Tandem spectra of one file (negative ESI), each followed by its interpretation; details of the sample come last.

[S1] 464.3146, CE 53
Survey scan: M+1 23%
78.9594 100 O3P-
267.2699 4 C18H35O-
464.3152 10 precursor
Assignment: Ion C23H47NO6P-, likely [M-H]- of C23H48NO6P; structure open. Retention time: 7.6 min.

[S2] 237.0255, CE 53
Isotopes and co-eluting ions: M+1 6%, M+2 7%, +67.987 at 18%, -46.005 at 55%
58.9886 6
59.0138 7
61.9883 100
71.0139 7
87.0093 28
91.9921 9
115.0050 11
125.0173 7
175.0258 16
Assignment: Tentative composition C7H9O9-. Another ion of the same compound would help confirm this. Much of the strong signal is not assigned to this ion. Retention time: 7.6 min.

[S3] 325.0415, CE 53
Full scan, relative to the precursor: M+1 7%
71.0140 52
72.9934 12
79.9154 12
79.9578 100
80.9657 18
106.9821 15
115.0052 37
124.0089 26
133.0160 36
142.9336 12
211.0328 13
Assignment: Low-mass fragments fit 72.9934 C2HO3-, 71.0140 C3H3O2-. No confident formula. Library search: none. Retention time: 7.6 min.

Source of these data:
Organism: Mus musculus
Instrument: Thermo Q Exactive Orbitrap
Preparation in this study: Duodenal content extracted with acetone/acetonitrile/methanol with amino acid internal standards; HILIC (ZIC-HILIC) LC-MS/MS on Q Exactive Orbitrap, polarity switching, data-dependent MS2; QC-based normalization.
Time: 4 h after injection
Dose: 3 µg per mouse
Treatment: intracerebroventricular leptin
Material: duodenum intestinal content
Run details: treatment group: Leptin
Dataset: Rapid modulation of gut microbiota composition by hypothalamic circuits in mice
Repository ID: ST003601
